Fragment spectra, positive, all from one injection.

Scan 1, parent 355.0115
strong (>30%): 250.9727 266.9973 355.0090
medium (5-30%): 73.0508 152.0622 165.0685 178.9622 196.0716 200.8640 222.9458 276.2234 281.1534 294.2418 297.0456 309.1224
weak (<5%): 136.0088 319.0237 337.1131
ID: Ion formula C14H14Cl2NaO5+; adduct and structure open. Another ion of the same compound would help confirm this. Eluted at 19.2 min.

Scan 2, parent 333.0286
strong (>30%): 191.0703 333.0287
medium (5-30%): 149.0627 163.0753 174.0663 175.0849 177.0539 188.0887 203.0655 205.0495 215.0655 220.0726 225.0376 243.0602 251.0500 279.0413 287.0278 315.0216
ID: Tentatively COc1cc(OC)c2c(=O)oc(CC(O)C(Cl)Cl)cc2c1 (C14H14Cl2O5, [M+H]+). Eluted at 19.2 min.

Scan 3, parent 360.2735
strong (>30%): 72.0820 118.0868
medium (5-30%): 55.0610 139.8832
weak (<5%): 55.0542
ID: Tentative formulas, best first: C19H38NO5+ (score 0.70, explains 77%). Under C19H38NO5+: peaks explained: 118.0868 C5H12NO2+, 72.0820 C4H10N+. Eluted at 19.2 min.

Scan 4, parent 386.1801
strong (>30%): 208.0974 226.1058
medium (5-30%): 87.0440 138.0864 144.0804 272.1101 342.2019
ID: By mass alone: 144.0804 C10H10N+, 87.0440 C4H7O2+. Eluted at 19.3 min.

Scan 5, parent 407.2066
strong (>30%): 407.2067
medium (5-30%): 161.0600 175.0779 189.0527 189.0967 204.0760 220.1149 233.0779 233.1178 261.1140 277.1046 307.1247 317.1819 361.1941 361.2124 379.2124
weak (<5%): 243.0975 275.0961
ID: Mass differences fit CO to 379.2124. Eluted at 19.3 min.

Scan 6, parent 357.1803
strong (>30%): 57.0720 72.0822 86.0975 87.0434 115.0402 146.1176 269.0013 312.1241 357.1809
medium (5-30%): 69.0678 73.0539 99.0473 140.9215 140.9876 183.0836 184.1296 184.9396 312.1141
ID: Mass differences fit C2H7N to 312.1241. By mass alone: 87.0434 C4H7O2+, 86.0975 C5H12N+. Eluted at 19.3 min.

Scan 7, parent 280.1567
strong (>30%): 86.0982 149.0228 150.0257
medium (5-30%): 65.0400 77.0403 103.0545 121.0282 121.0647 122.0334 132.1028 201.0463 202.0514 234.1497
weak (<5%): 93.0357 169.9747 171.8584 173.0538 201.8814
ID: Tentative composition C15H22NO4+. Much of the strong signal is not assigned to this ion. Eluted at 19.4 min.

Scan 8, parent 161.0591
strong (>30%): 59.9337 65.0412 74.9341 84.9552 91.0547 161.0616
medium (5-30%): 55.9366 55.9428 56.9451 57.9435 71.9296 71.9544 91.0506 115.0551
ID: Mass differences fit CH2O2 to 115.0551. By mass alone: 115.0551 C9H7+, 91.0547 C7H7+. Eluted at 19.4 min.

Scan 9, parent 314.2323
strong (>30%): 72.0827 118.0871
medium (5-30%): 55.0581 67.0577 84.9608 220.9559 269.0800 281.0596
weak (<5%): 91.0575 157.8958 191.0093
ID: Ion formula C17H32NO4+; adduct and structure open. Much of the strong signal is not assigned to this ion. Eluted at 19.4 min.

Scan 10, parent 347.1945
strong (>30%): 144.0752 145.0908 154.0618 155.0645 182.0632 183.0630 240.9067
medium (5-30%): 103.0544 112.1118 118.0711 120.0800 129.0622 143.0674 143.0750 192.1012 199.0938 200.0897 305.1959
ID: By mass alone: 112.1118 C7H14N+, 103.0544 C8H7+. Eluted at 19.4 min.

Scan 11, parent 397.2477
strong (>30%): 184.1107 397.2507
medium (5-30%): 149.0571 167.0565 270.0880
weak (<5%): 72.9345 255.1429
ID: Tentative composition C24H33N2O3+. Eluted at 19.4 min.
Possible structures for C24H32N2O3 [M+H]+ (probability): CC(C(=O)N1CCCC2C(C(O)O)CCCC21)c1c[nH]c2cccc(C3CC3)c12 0.20; something else 0.80

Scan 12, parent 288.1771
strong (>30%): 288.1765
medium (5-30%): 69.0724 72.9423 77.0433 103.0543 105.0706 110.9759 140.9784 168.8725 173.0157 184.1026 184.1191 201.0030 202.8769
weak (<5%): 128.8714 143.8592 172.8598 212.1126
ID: By mass alone: 105.0706 C8H9+, 103.0543 C8H7+. Eluted at 19.4 min.

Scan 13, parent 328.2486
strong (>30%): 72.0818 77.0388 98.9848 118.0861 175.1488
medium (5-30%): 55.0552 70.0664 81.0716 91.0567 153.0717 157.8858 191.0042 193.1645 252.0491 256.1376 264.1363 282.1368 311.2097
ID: Tentative composition C18H34NO4+. Eluted at 19.5 min.
Fragment ions: 55.0552 C4H7+; 72.0818 C4H10N+; 77.0388 C6H5+; 118.0861 C5H12NO2+; 175.1488 C13H19+

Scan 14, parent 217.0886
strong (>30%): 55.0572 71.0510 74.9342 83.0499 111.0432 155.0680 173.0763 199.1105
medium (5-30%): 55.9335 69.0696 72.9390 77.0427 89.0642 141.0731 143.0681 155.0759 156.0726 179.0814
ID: By mass alone: 83.0499 C5H7O+, 69.0696 C5H9+. Eluted at 19.5 min.

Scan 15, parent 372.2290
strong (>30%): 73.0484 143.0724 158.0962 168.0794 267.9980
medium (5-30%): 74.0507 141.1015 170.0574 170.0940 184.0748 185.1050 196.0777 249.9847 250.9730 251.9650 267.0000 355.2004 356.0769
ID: Tentative composition C21H30N3O3+. Eluted at 19.6 min.
Fragment ions: 141.1015 C7H13N2O+; 143.0724 C10H9N+•; 158.0962 C11H12N+; 168.0794 C9H12O3+•; 170.0574 C6H8N3O3+; 184.0748 C12H10NO+; 355.2004 C21H27N2O3+ (loss of NH3)

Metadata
Source given for the study: vinegar
Mass spectrometer: Agilent 5977B,  TripleTOF5600
Run details: material: commercial vinegar
Data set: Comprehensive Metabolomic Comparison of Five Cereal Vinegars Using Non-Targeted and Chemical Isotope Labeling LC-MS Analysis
